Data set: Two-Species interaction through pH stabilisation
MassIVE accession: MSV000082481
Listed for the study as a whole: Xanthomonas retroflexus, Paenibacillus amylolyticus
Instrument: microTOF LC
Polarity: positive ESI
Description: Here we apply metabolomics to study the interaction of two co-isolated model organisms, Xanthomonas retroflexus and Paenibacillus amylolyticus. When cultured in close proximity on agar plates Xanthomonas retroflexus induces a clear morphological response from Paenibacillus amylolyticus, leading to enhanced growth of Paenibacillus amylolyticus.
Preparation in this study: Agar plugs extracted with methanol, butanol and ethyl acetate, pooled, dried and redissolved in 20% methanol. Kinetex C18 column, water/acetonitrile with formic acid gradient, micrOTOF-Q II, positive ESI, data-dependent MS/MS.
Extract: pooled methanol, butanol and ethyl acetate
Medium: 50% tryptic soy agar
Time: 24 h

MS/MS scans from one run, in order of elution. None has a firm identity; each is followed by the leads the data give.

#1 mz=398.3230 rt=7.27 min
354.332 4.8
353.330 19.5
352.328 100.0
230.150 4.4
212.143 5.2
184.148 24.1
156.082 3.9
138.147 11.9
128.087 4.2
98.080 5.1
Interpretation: Best ion formula, uncertain: C23H44NO4+. A better scan would help confirm this. Much of the strong signal is not assigned to this ion.

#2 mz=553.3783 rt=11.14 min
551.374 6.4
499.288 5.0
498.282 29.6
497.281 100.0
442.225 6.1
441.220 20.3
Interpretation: Likely siloxane background ion. A better scan would help confirm this.

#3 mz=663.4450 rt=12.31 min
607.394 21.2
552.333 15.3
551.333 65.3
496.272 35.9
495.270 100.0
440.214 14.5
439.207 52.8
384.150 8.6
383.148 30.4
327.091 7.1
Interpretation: Likely Tris(2,4-di-tert-butylphenyl)phosphate, CC(C)(C)c1ccc(OP(=O)(Oc2ccc(C(C)(C)C)cc2C(C)(C)C)Oc2ccc(C(C)(C)C)cc2C(C)(C)C)c(C(C)(C)C)c1 (C42H63O4P, [M+H]+). Likely class: Organic phosphoric acids and derivatives.
Ranked candidates for C42H63O4P [M+H]+: Tris(2,4-di-tert-butylphenyl)phosphate, CC(C)(C)c1ccc(OP(=O)(Oc2ccc(C(C)(C)C)cc2C(C)(C)C)Oc2ccc(C(C)(C)C)cc2C(C)(C)C)c(C(C)(C)C)c1 81%; none of these 19%
Peaks: 607.394 = C38H56O4P+ loss of C4H8; 551.333 = C34H48O4P+ loss of C8H16; 495.270 = C30H40O4P+ loss of C12H24; 439.207 = C26H32O4P+

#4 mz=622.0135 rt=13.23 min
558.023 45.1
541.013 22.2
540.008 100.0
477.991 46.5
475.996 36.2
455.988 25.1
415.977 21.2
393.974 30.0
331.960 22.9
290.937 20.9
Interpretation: Likely inorganic or metal-containing ion. A better scan would help confirm this.

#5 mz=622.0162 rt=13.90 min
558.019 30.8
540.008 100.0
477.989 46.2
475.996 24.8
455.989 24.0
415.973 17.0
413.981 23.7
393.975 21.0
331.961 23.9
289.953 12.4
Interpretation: Likely inorganic or metal-containing ion. A better scan would help confirm this.

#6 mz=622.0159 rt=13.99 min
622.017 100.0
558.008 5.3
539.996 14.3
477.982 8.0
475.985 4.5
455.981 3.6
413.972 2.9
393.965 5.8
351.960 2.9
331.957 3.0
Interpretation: Likely inorganic or metal-containing ion. A better scan would help confirm this.
